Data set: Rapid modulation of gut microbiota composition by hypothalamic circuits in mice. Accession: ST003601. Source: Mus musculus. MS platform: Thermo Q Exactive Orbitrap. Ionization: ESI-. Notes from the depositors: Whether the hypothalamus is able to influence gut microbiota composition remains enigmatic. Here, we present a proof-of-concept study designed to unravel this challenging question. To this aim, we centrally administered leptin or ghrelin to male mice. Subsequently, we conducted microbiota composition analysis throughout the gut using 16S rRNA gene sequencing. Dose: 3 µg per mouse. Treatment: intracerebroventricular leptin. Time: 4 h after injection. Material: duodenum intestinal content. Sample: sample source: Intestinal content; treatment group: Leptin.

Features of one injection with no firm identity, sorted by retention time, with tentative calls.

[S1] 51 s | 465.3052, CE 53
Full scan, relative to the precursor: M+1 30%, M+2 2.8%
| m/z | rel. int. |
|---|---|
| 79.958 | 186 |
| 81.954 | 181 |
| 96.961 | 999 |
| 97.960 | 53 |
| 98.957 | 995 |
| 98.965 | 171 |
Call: [M-H]- of C27H46O4S; best candidate, uncertain: cholesterol sulfate, CC(C)CCCC(C)C1CCC2C3CC=C4CC(OS(=O)(=O)O)CCC4(C)C3CCC12C. Much of the strong signal is not assigned to this ion.

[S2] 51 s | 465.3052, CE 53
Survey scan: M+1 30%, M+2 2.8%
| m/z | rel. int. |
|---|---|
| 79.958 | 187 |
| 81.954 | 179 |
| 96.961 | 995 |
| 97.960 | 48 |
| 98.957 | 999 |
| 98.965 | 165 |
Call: Best ion formula, uncertain: C27H45O4S-. Much of the strong signal is not assigned to this ion.

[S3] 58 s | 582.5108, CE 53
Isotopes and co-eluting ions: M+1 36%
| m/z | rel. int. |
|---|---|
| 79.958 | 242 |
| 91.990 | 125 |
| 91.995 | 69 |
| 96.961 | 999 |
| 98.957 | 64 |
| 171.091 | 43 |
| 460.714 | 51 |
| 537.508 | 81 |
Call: Likely inorganic or metal-containing ion.

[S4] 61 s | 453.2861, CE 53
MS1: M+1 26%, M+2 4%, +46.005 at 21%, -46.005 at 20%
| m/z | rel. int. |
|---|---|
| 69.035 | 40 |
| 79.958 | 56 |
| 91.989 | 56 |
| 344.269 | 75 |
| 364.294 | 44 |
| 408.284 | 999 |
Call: Best ion formula, uncertain: C25H41O7-.

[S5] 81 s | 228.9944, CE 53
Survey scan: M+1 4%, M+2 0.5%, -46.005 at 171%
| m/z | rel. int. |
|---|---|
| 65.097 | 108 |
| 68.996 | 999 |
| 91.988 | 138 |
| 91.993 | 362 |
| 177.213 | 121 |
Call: Ion formula C4H3F6O4-; adduct and structure open. Likely class: Organooxygen compounds. This scan alone may not settle the call.
Peaks:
- 68.996 CF3- (loss of C3H3F3O4)

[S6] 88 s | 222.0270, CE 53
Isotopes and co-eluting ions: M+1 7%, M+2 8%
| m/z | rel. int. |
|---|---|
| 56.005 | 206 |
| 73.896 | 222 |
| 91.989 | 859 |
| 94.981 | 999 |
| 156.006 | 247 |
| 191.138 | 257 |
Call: Ion formula C7H12NO3S2-; adduct and structure open. This scan alone may not settle the call. Much of the strong signal is not assigned to this ion.

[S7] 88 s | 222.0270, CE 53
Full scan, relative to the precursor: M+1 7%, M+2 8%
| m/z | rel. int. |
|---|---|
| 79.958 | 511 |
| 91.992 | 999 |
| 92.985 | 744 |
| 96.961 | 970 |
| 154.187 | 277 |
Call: Likely inorganic or metal-containing ion.

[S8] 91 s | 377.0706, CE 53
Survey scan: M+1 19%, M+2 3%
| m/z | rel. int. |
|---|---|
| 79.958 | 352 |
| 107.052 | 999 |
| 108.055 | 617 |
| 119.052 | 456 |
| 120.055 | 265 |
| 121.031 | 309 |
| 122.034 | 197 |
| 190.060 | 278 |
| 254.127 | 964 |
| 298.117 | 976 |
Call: Ion C18H17O7S-, likely [M-H]- of C18H18O7S; structure open. Much of the strong signal is not assigned to this ion.
